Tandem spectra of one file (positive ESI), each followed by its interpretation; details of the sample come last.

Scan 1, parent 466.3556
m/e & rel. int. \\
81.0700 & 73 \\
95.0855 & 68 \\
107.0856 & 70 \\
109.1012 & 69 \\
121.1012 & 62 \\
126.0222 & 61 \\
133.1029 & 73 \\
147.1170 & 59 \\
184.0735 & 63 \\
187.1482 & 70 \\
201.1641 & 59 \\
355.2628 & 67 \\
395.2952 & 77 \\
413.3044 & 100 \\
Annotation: Small ions: 147.1170 C11H15+, 121.1012 C9H13+, 109.1012 C8H13+, 107.0856 C8H11+, 95.0855 C7H11+, 81.0700 C6H9+. Retention 4.8 min.

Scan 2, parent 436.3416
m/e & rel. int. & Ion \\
81.0707 & 30 & C6H9+ \\
145.1015 & 44 & C11H13+ \\
309.2563 & 100 & C23H33+ \\
310.2614 & 34 &  \\
353.2474 & 57 &  \\
355.2628 & 88 & C24H35O2+ (C2H11NO2 lost) \\
356.2732 & 35 & C24H36O2+• \\
371.2572 & 35 &  \\
373.2739 & 94 & C24H37O3+ (C2H9NO lost) \\
374.2841 & 29 & C24H38O3+• \\
389.2762 & 29 &  \\
391.2856 & 35 & C24H39O4+ (C2H7N lost) \\
421.2930 & 37 &  \\
436.3425 & 56 & C26H46NO4+ (precursor) \\
Annotation: C26H46NO4+; most likely C26H42O4 as [M+NH4]+. No structure assigned. Likely class: Steroids and steroid derivatives. Confidence 0.87. Retention 4.8 min.
Structure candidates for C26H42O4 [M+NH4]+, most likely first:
- CCOC(=O)CCC(C)C1CCC2C3CCC4CC(O)CCC4(C)C3CC(=O)C12C (in silico) 13%
- COC(=O)CCC(C)C1CCC2C3CCC4CC(OC)CCC4(C)C3CC(=O)C12C 6%
- not listed 81%

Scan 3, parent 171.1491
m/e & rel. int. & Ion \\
55.0547 & 7 & C4H7+ \\
69.0708 & 4 & C5H9+ \\
72.0446 & 65 & C3H6NO+ (C6H13N lost) \\
83.0856 & 16 & C6H11+ (C3H8N2O lost) \\
89.0709 & 96 & C3H9N2O+ (C6H10 lost) \\
90.0751 & 4 &  \\
100.1133 & 4 &  \\
122.0193 & 8 &  \\
132.0052 & 3 &  \\
148.9774 & 7 &  \\
150.0141 & 17 &  \\
171.1492 & 100 & C9H19N2O+ (precursor) \\
Annotation: [M+H]+ of C9H18N2O; best candidate, uncertain: 3-Cyclohexyl-1,1-dimethylurea, CN(C)C(=O)NC1CCCCC1. Likely class: Organic carbonic acids and derivatives. Confidence 0.63. Retention 4.8 min.
Structure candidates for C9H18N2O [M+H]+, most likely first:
- 3-Cyclohexyl-1,1-dimethylurea, CN(C)C(=O)NC1CCCCC1 63%
- not listed 37%

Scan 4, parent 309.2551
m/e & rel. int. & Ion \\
81.0700 & 5 & C6H9+ \\
107.0855 & 6 & C8H11+ \\
145.1012 & 49 & C11H13+ \\
146.1045 & 6 &  \\
147.1169 & 7 & C11H15+ \\
149.1324 & 18 & C11H17+ \\
159.1168 & 5 & C12H15+ \\
161.1324 & 6 & C12H17+ \\
199.1483 & 8 & C15H19+ \\
201.1640 & 10 & C15H21+ \\
213.1639 & 8 & C16H21+ (C7H12 lost) \\
215.1794 & 8 & C16H23+ (C7H10 lost) \\
227.1791 & 7 & C17H23+ (C6H10 lost) \\
309.2567 & 100 & C23H33+ (precursor) \\
Annotation: Tentative composition C23H33+. May be an in-source fragment. Confidence 0.86. Retention 4.8 min.

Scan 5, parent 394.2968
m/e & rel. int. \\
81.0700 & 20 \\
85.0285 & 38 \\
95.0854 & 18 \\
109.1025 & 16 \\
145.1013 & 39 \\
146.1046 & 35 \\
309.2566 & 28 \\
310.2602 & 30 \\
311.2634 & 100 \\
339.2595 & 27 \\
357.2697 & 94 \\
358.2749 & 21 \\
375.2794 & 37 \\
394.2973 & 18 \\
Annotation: Tentative composition C23H40NO4+. This scan alone may not settle the call. Retention 4.8 min.

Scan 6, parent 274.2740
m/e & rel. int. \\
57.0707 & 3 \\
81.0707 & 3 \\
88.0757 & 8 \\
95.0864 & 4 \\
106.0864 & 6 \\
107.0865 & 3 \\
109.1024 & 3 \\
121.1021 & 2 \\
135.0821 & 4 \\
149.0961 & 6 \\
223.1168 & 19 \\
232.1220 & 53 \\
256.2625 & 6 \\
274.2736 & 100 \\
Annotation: Ion formula C16H36NO2+; adduct and structure open. Retention 4.9 min.

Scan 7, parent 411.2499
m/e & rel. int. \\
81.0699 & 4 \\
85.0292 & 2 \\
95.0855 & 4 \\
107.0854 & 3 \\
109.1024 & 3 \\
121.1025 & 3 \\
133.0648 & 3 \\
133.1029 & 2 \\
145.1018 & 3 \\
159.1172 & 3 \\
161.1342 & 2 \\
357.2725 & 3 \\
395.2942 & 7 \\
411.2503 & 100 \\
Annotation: Tentative composition C24H36NaO4+. This scan alone may not settle the call. Retention 4.9 min.

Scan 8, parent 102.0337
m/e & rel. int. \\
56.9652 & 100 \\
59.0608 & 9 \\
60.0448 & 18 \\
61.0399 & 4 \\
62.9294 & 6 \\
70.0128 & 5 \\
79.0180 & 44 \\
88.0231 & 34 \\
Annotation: No annotation. Retention 4.9 min.

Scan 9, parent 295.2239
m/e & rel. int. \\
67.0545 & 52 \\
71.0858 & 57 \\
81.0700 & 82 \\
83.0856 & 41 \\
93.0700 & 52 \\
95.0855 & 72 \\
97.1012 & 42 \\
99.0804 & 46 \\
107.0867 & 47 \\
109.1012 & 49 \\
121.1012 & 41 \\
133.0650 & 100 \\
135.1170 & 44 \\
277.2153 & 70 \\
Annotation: Small ions: 97.1012 C7H13+, 95.0855 C7H11+, 93.0700 C7H9+, 83.0856 C6H11+, 81.0700 C6H9+, 71.0858 C5H11+, 67.0545 C5H7+. Candidate ion formulas, none certain: C16H32NaO3+, score 0.21. Retention 4.9 min.

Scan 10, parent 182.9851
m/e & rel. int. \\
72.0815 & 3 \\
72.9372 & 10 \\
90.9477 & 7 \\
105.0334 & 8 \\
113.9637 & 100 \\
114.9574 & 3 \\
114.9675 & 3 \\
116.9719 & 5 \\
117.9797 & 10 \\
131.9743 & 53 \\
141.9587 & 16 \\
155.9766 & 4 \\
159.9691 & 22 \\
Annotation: Reads as inorganic or metal-containing ion. Confidence 0.80. Retention 4.9 min.

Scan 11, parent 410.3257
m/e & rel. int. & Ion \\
81.0700 & 12 & C6H9+ \\
95.0854 & 8 & C7H11+ \\
107.0855 & 8 & C8H11+ \\
109.1011 & 7 & C8H13+ \\
121.1012 & 9 & C9H13+ \\
135.1169 & 18 & C10H15+ \\
147.1167 & 12 & C11H15+ \\
149.1324 & 13 & C11H17+ \\
161.1323 & 18 & C12H17+ \\
175.1481 & 11 & C13H19+ \\
189.1639 & 7 & C14H21+ \\
215.1792 & 7 & C16H23+ \\
357.2783 & 100 & C24H37O2+ (2 H2O + NH3 lost) \\
358.2816 & 29 &  \\
Annotation: [M+NH4]+ of C24H40O4; probably Deoxycholic acid, CC(CCC(=O)O)C1CCC2C3CCC4CC(O)CCC4(C)C3CC(O)C12C or a near isomer. Likely class: Steroids and steroid derivatives. Confidence 0.84. Retention 4.9 min.
Structure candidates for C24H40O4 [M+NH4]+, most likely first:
- Deoxycholic acid, CC(CCC(=O)O)C1CCC2C3CCC4CC(O)CCC4(C)C3CC(O)C12C 41%
- Hyodeoxycholic acid, CC(CCC(=O)O)C1CCC2C3CC(O)C4CC(O)CCC4(C)C3CCC12C 8%
- ChenoDeoxyCholic acid, CC(CCC(=O)O)C1CCC2C3C(O)CC4CC(O)CCC4(C)C3CCC12C 8%
- CC(CCC(=O)O)C1CCC2C3CCC4CC(O)CCC4(C)C3C(O)CC12C 4%
- 11beta,12beta-Dihydroxy-5beta-cholan-24-oic Acid, CC(CCC(=O)O)C1CCC2C3CCC4CCCCC4(C)C3C(O)C(O)C12C 4%
- not listed 35%

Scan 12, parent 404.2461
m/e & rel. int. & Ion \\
67.0545 & 8 & C5H7+ \\
81.0699 & 22 & C6H9+ \\
83.0855 & 8 & C6H11+ \\
95.0854 & 28 & C7H11+ \\
97.1011 & 7 & C7H13+ \\
109.1012 & 12 & C8H13+ \\
121.1012 & 8 & C9H13+ \\
126.0220 & 38 & C2H8NO3S+ \\
135.1169 & 7 & C10H15+ \\
279.2310 & 100 & C18H31O2+ \\
280.2344 & 22 &  \\
325.2518 & 9 &  \\
371.2578 & 15 &  \\
404.2463 & 12 & C20H38NO5S+ (precursor) \\
Annotation: Tentative composition C20H38NO5S+. Confidence 0.68. Retention 4.9 min.

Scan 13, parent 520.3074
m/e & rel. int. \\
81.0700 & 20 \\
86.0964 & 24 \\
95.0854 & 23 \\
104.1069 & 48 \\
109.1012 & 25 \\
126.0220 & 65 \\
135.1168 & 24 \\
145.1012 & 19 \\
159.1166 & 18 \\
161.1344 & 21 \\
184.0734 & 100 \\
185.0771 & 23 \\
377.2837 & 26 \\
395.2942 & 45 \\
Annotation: Small ions: 159.1166 C12H15+, 145.1012 C11H13+, 135.1168 C10H15+, 109.1012 C8H13+, 104.1069 C5H14NO+, 95.0854 C7H11+, 86.0964 C5H12N+, 81.0700 C6H9+. Commonly read as 104.1069 (choline), though other structures fit. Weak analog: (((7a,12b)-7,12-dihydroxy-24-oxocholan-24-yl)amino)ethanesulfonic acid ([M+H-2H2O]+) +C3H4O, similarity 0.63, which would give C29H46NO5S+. Retention 5.0 min.

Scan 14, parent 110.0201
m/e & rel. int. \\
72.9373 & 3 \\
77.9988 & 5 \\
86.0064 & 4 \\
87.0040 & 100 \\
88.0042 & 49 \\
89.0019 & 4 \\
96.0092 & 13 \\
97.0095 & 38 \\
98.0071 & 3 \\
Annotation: Reads as magnesium adduct ion (MgC2H4N3O+). This scan alone may not settle the call. Confidence 0.89. Retention 5.0 min.

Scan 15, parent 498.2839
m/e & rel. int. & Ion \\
59.0495 & 16 & C3H7O+ \\
87.0441 & 100 & C4H7O2+ \\
126.0220 & 50 & C2H8NO3S+ \\
165.0909 & 18 & C10H13O2+ \\
184.0734 & 12 & C9H12O4+• \\
208.0638 & 15 & C7H14NO4S+ \\
209.1356 & 17 & C13H21S+ \\
213.1638 & 10 & C16H21+ \\
227.1429 & 17 & C16H19O+ \\
319.2411 & 22 & C24H31+ \\
337.2519 & 46 & C24H33O+ \\
338.2547 & 11 &  \\
462.2670 & 48 & C26H40NO4S+ (2 H2O lost) \\
463.2697 & 17 &  \\
Annotation: Tentative composition C26H44NO6S+. This scan alone may not settle the call. Confidence 0.73. Retention 5.0 min.

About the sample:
Organism: Mus musculus
Acquired on: Q-Exactive
Study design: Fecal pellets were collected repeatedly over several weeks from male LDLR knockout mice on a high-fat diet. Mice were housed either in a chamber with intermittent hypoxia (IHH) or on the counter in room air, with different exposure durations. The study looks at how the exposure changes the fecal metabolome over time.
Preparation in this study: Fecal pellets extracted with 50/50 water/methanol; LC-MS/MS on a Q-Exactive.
This injection: dose: 4 weeks; cage: 12; material: feces; time: collection 6; latitude and longitude as deposited: 32.84 N, 117.26 W; medium: high-fat diet; extract: 50/50 water/methanol; treatment: room air control; setting: On counter; genotype: LDLR knockout
Data set: Mouse Fecal Metabolites
